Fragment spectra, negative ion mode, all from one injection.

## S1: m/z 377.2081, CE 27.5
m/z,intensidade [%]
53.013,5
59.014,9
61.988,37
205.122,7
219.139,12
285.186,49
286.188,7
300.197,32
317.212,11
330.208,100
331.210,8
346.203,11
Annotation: Ion formula probably C20H29N2O5-. Confidence 0.78.
Fragment ions: 59.014 C2H3O2-; 219.139 C14H19O2-; 285.186 C19H25O2- loss of CH4N2O3; 300.197 C19H26NO2- loss of CH3NO3

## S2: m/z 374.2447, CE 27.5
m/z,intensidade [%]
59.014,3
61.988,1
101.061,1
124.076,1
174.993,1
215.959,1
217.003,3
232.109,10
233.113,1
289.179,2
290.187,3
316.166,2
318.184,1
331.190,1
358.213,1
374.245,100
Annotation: Ion formula probably C21H32N3O3-. Likely class: Benzene and substituted derivatives. Confidence 0.80.
Fragment ions: 59.014 C2H3O2-; 101.061 C5H9O2-; 124.076 C7H10NO-; 232.109 C12H14N3O2-; 289.179 C16H23N3O2-•; 290.187 C16H24N3O2- loss of C5H8O; 318.184 C17H24N3O3- loss of C4H8; 358.213 C20H28N3O3- loss of CH4; 374.245 C21H32N3O3- precursor

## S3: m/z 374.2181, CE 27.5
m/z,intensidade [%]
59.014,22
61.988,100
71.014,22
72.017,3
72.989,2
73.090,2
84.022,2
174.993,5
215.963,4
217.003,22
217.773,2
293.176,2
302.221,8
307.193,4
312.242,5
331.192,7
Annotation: Tentative formulas, best first: C18H32NO7- (score 0.76, explains 52%). If C18H32NO7-: fragments: 71.014 C3H3O2-, 59.014 C2H3O2-.

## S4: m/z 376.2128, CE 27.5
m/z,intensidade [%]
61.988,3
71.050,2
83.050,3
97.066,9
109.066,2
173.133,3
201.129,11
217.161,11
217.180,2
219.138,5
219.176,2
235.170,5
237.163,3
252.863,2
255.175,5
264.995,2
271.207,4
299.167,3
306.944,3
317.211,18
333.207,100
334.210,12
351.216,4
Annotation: Ion formula probably C21H30NO5-. Confidence 0.54.
Fragment ions: 97.066 C6H9O-; 201.129 C14H17O-; 217.161 C15H21O-; 235.170 C15H23O2-; 255.175 C18H23O-; 333.207 C20H29O4- loss of HNCO

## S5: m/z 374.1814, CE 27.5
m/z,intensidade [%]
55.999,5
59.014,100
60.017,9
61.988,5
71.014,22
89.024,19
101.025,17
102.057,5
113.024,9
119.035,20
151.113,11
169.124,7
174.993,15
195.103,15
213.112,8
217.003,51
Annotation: Ion C17H28NO8-, likely [M-H]- of C17H29NO8; structure open. Confidence 0.84.
Fragment ions: 59.014 C2H3O2-; 71.014 C3H3O2-; 89.024 C3H5O3-; 101.025 C4H5O3-; 102.057 C4H8NO2-; 113.024 C5H5O3-; 119.035 C4H7O4-; 151.113 C10H15O-; 169.124 C10H17O2-; 195.103 C11H15O3-

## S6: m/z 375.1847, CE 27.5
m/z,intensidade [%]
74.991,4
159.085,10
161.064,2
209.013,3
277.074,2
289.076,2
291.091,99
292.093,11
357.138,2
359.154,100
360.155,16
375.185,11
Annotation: Tentative formulas, best first: C20H28N2O3P- (score 0.52, explains 58%); C21H28ClN2O2- (score 0.15, explains 58%). If right, neutral C20H29N2O3P, [M-H]-. If C20H28N2O3P-: peaks explained: 359.154 C19H24N2O3P-, 291.091 C14H16N2O3P-.

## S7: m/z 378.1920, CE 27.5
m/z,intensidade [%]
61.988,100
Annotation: Ion formula probably C20H28NO6-. Confidence 0.72.

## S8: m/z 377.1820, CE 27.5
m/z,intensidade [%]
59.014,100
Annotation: Ion formula probably C17H29O9-. Confidence 0.89.
Fragment ions: 59.014 C2H3O2-

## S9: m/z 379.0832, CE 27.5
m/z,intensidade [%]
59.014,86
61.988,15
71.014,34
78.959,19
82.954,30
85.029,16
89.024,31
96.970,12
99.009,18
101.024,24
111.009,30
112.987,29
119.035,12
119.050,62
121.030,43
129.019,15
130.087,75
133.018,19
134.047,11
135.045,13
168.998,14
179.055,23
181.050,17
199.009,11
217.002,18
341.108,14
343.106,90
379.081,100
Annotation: Small ions: 134.047 C5H4N5-, 130.087 C6H12NO2-, 129.019 C5H5O4-, 119.035 C4H7O4-, 111.009 C5H3O3-, 101.024 C4H5O3-, 99.009 C4H3O3-, 89.024 C3H5O3-, 85.029 C4H5O2-, 71.014 C3H3O2-, 59.014 C2H3O2-.

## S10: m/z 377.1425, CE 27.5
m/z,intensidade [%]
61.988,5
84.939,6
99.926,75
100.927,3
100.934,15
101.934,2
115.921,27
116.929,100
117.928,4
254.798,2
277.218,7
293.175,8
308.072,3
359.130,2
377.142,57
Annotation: Reads as iron adduct ion (FeC16H32NO3Cl-). Confidence 0.59.

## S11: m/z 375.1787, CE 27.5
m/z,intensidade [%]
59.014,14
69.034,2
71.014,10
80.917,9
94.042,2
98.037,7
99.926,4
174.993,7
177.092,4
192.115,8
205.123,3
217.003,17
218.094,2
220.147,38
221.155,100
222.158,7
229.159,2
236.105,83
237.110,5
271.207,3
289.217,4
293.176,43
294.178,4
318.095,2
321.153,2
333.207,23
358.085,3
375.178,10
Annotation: Small ions: 71.014 C3H3O2-, 59.014 C2H3O2-.

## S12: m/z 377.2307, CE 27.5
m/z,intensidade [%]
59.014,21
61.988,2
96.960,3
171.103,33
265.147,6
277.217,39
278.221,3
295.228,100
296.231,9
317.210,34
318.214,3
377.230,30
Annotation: Losses from the precursor: C2H4O2 to 317.210. Small ions: 171.103 C9H15O3-, 59.014 C2H3O2-.

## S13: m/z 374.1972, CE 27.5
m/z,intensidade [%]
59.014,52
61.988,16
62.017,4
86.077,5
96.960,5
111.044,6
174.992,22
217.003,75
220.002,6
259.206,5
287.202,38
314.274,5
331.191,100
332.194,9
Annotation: Ion formula probably C21H28NO5-. Confidence 0.58.
Fragment ions: 59.014 C2H3O2-; 111.044 C6H7O2-; 287.202 C19H27O2- loss of C2HNO3; 331.191 C20H27O4- loss of HNCO

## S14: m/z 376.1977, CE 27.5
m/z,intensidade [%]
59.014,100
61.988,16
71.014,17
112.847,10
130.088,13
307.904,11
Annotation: Ion formula probably C17H30NO8-. Confidence 0.87.
Fragment ions: 59.014 C2H3O2-; 71.014 C3H3O2-; 130.088 C6H12NO2-

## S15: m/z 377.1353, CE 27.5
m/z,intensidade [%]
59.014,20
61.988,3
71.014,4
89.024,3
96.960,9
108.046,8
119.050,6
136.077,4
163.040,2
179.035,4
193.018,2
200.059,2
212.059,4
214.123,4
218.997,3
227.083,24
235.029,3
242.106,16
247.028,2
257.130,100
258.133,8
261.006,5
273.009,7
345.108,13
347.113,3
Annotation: Ion formula probably C18H21N2O7-. Confidence 0.66.
Fragment ions: 59.014 C2H3O2-; 108.046 C6H6NO-; 119.050 C8H7O-; 136.077 C8H10NO-; 179.035 C9H7O4-; 227.083 C13H11N2O2-; 242.106 C14H14N2O2-•; 257.130 C15H17N2O2-

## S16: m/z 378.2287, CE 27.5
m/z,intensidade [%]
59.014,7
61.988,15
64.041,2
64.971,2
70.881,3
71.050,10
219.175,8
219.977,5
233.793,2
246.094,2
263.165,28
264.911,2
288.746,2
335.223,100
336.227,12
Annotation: Ion formula probably C21H32NO5-. Confidence 0.89.
Fragment ions: 59.014 C2H3O2-; 71.050 C4H7O-; 219.175 C15H23O-; 263.165 C16H23O3-; 335.223 C20H31O4- loss of HNCO

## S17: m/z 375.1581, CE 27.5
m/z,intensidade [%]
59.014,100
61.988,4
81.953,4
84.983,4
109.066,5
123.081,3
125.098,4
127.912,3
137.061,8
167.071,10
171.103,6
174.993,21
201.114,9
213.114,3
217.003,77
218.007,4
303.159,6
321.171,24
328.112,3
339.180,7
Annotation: Small ions: 171.103 C9H15O3-, 59.014 C2H3O2-.

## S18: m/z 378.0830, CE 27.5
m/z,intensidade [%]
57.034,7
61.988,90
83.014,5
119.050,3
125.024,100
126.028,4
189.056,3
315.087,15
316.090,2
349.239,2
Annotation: Tentative formulas, best first: C17H16NO9- (score 0.89, explains 84%). If C17H16NO9-: fragment formulas: 125.024 C6H5O3-, 83.014 C4H3O2-, 57.034 C3H5O-.

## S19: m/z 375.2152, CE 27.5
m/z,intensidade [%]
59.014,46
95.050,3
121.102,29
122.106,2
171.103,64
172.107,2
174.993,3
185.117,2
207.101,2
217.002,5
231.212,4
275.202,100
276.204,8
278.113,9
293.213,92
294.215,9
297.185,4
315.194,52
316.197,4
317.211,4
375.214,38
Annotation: Losses from the precursor: C2H4O2 to 315.194. Small ions: 171.103 C9H15O3-, 121.102 C9H13-, 59.014 C2H3O2-.

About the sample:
Species named by the depositors: Sagittaria trifolia
Mass spectrometer: Q Exactive
Dataset: Reference metabolome of Sagittaria trifolia, several tissues, redundant spectra removed
